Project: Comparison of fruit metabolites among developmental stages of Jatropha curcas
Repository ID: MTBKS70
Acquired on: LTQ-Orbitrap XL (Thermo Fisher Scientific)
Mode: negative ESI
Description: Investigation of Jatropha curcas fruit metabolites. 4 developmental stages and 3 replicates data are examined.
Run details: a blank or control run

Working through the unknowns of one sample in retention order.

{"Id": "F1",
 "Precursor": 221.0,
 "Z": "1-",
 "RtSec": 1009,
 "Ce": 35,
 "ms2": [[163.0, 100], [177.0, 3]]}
Tentative composition C8H5Cl2O3-. What was isolated is the M+2 isotope of that ion.

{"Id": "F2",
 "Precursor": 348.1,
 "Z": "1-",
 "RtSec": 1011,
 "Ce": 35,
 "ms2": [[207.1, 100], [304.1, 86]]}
Tentatively Ampicillin, CC1(C)SC2C(NC(=O)C(N)c3ccccc3)C(=O)N2C1C(=O)O or a related isomer (C16H19N3O4S, [M-H]-). This scan alone may not settle the call.
Candidates for C16H19N3O4S [M-H]-, with the chance of each: Ampicillin, CC1(C)SC2C(NC(=O)C(N)c3ccccc3)C(=O)N2C1C(=O)O: 56% | CC1(C)SC2CN(NC(=O)Cc3ccccc3)C(=O)N2C1C(=O)O: 6% | Penicillin T, CC1(C)SC2C(NC(=O)Cc3ccc(N)cc3)C(=O)N2C1C(=O)O: 6% | cephradine, CC1=C(C(=O)O)N2C(=O)C(NC(=O)C(N)C3=CCC=CC3)C2SC1: 4% | none of these: 28%

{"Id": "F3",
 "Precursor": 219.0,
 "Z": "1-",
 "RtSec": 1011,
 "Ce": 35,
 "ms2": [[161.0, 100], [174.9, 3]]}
Tentatively 2,4-Dichlorophenoxyacetic acid, O=C(O)COc1ccc(Cl)cc1Cl or a related isomer (C8H6Cl2O3, [M-H]-).
Candidates for C8H6Cl2O3 [M-H]-, with the chance of each: 2,4-Dichlorophenoxyacetic acid, O=C(O)COc1ccc(Cl)cc1Cl: 33% | none of these: 67%

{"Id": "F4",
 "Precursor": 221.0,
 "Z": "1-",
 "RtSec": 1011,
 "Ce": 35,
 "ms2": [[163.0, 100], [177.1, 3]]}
Tentative composition C8H5Cl2O3-. What was isolated is the M+2 isotope of that ion.

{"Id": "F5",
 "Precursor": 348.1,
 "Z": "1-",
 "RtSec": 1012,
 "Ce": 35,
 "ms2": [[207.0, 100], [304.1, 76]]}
Tentatively Ampicillin, CC1(C)SC2C(NC(=O)C(N)c3ccccc3)C(=O)N2C1C(=O)O or a related isomer (C16H19N3O4S, [M-H]-). This scan alone may not settle the call.
Candidates for C16H19N3O4S [M-H]-, with the chance of each: Ampicillin, CC1(C)SC2C(NC(=O)C(N)c3ccccc3)C(=O)N2C1C(=O)O: 56% | CC1(C)SC2CN(NC(=O)Cc3ccccc3)C(=O)N2C1C(=O)O: 6% | Penicillin T, CC1(C)SC2C(NC(=O)Cc3ccc(N)cc3)C(=O)N2C1C(=O)O: 6% | cephradine, CC1=C(C(=O)O)N2C(=O)C(NC(=O)C(N)C3=CCC=CC3)C2SC1: 4% | none of these: 28%

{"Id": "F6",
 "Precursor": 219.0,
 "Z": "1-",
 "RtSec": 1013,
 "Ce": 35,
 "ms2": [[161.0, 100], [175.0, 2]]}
Tentative composition C8H5Cl2O3-.

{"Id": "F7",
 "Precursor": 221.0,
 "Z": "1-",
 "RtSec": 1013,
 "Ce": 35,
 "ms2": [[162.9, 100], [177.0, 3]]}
The ion is C8H5Cl2O3-. What was isolated is the M+2 isotope of that ion.

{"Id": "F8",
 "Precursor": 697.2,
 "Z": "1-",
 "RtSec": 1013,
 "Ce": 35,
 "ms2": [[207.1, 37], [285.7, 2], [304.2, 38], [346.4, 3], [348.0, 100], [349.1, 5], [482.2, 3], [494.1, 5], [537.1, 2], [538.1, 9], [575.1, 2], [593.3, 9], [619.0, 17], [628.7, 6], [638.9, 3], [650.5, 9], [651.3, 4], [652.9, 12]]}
Tentatively Ampicillin, CC1(C)SC2C(NC(=O)C(N)c3ccccc3)C(=O)N2C1C(=O)O or a related isomer (C16H19N3O4S, [2M-H]-). Another ion of the same compound would help confirm this.
